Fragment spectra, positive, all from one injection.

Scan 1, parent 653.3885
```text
[136.9242,9];
[148.1632,10];
[169.0451,11];
[187.0949,8];
[227.0889,30] <C9H16NaO5+>;
[241.2167,74];
[242.2220,27];
[245.1378,16] <C12H21O5+>;
[246.1418,17];
[254.2037,8];
[267.1183,21];
[326.3013,8];
[337.8873,8];
[355.1366,12];
[409.2561,73];
[413.0719,8];
[413.1778,168] <C18H30NaO9+>;
[414.1803,31];
[415.2758,11];
[449.2861,52] <C24H42NaO6+>;
[450.2830,24];
[453.2104,22];
[563.3490,9];
[581.6390,10];
[650.4411,9];
[650.9351,10];
[651.4407,10];
[653.3875,999] <precursor>
```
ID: C33H58NaO11+; most likely C33H58O11 as [M+Na]+. No structure assigned. It comes off at 602 s.

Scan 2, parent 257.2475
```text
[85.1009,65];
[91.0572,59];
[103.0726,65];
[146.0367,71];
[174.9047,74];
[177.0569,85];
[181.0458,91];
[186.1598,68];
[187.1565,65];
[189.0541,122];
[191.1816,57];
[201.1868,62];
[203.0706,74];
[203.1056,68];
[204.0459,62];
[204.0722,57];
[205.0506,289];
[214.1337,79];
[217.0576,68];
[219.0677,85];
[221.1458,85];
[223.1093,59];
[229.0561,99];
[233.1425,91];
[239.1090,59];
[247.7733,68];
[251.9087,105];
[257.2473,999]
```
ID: Best ion formula, uncertain: C16H33O2+. A better scan would help confirm this. It comes off at 603 s.

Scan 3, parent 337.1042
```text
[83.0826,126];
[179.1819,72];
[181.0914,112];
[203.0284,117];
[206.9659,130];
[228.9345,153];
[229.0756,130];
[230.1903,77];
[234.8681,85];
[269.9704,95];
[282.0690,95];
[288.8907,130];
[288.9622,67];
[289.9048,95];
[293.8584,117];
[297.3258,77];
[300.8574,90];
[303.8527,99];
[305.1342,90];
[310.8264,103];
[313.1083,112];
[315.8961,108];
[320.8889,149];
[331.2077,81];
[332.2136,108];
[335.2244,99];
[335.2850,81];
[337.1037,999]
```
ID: Best ion formula, uncertain: C18H18NaO5+. A better scan would help confirm this. Some main peaks are unassigned, so the spectrum may be mixed. It comes off at 607 s.

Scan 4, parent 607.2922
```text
[381.2930,9];
[419.2072,13] <C24H27N4O3+>;
[431.1854,12];
[432.1935,19];
[433.2427,11];
[434.2141,20];
[434.2416,18] <C26H32N3O3+>;
[435.2464,12];
[445.2015,15];
[445.2354,12] <C29H33O4+>;
[446.2061,13] <C26H28N3O4+>;
[447.2156,29];
[448.2200,27];
[459.2213,14];
[460.2280,42];
[461.2322,50] <C30H29N4O+>;
[462.2407,12] <C32H32NO2+>;
[463.2338,9];
[474.2423,10] <C33H32NO2+>;
[476.2577,9] <C33H34NO2+>;
[506.2368,14];
[507.2759,14];
[519.2438,24];
[533.2563,101] <C35H35NO4+•>;
[534.2606,37];
[535.2729,104];
[536.2752,26];
[607.2922,999] <precursor>
```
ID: C36H39N4O5+; most likely C36H38N4O5 as [M+H]+. No structure assigned. Likely class: Tetrapyrroles and derivatives. A better scan would help confirm this. It comes off at 614 s.

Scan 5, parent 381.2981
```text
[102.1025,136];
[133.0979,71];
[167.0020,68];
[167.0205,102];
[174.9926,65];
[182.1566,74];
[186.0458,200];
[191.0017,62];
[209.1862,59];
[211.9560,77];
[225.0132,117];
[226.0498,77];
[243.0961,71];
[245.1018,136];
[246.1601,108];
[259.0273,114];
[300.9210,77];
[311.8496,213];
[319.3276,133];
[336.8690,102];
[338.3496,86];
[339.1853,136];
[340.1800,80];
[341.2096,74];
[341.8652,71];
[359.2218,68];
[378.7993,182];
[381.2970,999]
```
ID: Best ion formula, uncertain: C23H41O4+. A better scan would help confirm this. Some main peaks are unassigned, so the spectrum may be mixed. It comes off at 614 s.

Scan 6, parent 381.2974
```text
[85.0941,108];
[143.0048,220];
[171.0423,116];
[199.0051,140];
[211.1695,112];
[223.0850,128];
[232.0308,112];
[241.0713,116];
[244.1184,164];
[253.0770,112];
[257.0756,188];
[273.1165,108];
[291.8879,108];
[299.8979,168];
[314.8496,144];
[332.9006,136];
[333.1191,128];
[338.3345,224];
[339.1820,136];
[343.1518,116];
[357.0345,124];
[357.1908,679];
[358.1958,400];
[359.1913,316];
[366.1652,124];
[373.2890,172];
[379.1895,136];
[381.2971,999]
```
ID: Composition C21H42NaO4+; not identified further. Another ion of the same compound would help confirm this. Some main peaks are unassigned, so the spectrum may be mixed. It comes off at 615 s.

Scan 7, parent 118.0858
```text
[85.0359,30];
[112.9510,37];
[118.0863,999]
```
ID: Best ion formula, uncertain: C5H12NO2+. A better scan would help confirm this. It comes off at 617 s.

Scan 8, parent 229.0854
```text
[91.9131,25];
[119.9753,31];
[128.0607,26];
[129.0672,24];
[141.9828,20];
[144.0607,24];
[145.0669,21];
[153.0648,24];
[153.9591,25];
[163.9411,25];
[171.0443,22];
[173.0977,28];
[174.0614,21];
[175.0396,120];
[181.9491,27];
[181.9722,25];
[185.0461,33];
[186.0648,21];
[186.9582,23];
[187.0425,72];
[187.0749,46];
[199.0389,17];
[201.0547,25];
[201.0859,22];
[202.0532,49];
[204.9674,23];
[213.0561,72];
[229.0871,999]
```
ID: Mass differences fit C2H4 to 201.0547, C2H2O to 187.0749. It comes off at 619 s.

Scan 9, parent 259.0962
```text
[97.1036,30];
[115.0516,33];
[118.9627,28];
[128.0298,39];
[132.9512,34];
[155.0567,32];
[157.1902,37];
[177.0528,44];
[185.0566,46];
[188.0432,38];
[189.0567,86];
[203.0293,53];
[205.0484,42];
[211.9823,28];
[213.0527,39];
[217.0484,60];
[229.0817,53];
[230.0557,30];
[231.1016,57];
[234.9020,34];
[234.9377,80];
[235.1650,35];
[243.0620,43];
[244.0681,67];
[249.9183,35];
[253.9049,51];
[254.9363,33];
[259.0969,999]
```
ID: Best ion formula, uncertain: C15H15O4+. It comes off at 619 s.

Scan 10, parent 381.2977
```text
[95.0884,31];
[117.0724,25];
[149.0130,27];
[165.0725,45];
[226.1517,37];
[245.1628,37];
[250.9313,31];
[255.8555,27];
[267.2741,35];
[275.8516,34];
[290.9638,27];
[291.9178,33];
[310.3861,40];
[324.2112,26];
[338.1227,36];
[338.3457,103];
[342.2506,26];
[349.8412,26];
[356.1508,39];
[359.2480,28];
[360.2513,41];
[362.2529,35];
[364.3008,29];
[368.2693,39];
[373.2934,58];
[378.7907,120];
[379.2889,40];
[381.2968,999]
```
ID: Composition C21H42NaO4+; not identified further. Another ion of the same compound would help confirm this. It comes off at 622 s.

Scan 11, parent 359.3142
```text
[81.0700,106] <C6H9+>;
[85.1003,313] <C6H13+>;
[87.0478,70];
[95.0869,290];
[97.1014,110] <C7H13+>;
[99.1159,59] <C7H15+>;
[105.0422,44];
[109.1004,171] <C8H13+>;
[110.0741,57];
[138.1335,53];
[139.1453,55];
[151.1496,74];
[152.1458,53];
[165.1627,95] <C12H21+>;
[193.1966,49];
[249.2551,176];
[267.2669,999] <C18H35O+ (C3H8O3 lost)>;
[268.2696,87];
[285.2820,159];
[303.2749,61];
[314.0994,55];
[316.8612,72];
[329.1906,53];
[341.3026,931];
[342.2533,49];
[342.3080,93];
[343.3156,68];
[357.2261,47]
```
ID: Probably MG 18:0, C21H42O4, as [M+H]+. It comes off at 622 s.

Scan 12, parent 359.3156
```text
[81.0690,38];
[83.0857,62] <C6H11+>;
[85.1017,26];
[95.0678,18];
[95.0859,116] <C7H11+>;
[97.1017,79] <C7H13+>;
[109.0990,42];
[111.1218,20];
[123.1148,66];
[125.0933,20];
[137.1331,45] <C10H17+>;
[138.1349,41];
[139.1132,19];
[141.1638,18];
[151.1464,25];
[153.1581,40];
[179.1758,29];
[206.0721,21];
[229.0780,22];
[249.2534,85];
[267.2687,775];
[268.2710,123];
[285.2751,70];
[341.3033,999] <C21H41O3+ (H2O lost)>;
[341.3812,18];
[342.3091,147];
[343.3145,26];
[359.3118,63] <precursor>
```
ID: Probably MG 18:0, C21H42O4, as [M+H]+. It comes off at 623 s.

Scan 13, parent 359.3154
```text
[75.0448,26];
[79.0456,22];
[81.0701,180] <C6H9+>;
[83.0863,47] <C6H11+>;
[85.0998,112];
[95.0857,110] <C7H11+>;
[97.1010,158] <C7H13+>;
[103.0792,18];
[109.1011,127] <C8H13+>;
[111.1168,30];
[112.1157,22];
[123.1175,147] <C9H15+>;
[125.1332,19];
[137.1327,54] <C10H17+>;
[141.1636,22];
[153.1659,30];
[206.1860,22];
[223.2115,22];
[250.2597,40];
[267.2695,845];
[268.2732,57];
[269.2720,45];
[270.1726,21];
[285.2805,101];
[304.2871,34];
[341.3049,999] <C21H41O3+ (H2O lost)>;
[342.3036,113];
[343.2907,21]
```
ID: C21H43O4+; most likely C21H42O4 as [M+H]+. No structure assigned. A better scan would help confirm this. It comes off at 624 s.

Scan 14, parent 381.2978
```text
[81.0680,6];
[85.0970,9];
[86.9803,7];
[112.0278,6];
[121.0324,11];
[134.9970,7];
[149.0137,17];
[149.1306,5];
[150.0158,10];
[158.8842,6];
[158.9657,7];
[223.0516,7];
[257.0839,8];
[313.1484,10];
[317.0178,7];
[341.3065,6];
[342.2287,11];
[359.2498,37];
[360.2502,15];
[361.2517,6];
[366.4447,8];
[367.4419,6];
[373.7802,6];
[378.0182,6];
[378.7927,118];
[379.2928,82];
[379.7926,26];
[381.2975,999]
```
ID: Composition C21H42NaO4+; not identified further. Another ion of the same compound would help confirm this. It comes off at 624 s.

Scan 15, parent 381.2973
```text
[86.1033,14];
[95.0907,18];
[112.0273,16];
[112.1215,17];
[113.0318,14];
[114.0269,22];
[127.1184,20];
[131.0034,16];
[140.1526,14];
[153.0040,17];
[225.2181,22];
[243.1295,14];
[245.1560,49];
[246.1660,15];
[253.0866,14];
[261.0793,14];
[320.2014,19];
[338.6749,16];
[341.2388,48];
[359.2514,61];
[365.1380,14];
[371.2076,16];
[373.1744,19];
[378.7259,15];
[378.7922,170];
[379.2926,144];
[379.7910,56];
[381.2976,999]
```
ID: Best ion formula, uncertain: C21H42NaO4+. Another ion of the same compound would help confirm this. It comes off at 625 s.

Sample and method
Organism or sample type: Citrus sinensis
Instrument: maXis 4G
Preparation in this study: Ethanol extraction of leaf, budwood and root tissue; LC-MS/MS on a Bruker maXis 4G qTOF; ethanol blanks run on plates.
Sample: health: Sick; extract: ethanol; setting: orchard grove; genotype: rootstock Sour Orange; material: Leaf; disease rating: 3.5; strain: Parson Brown scion
Dataset: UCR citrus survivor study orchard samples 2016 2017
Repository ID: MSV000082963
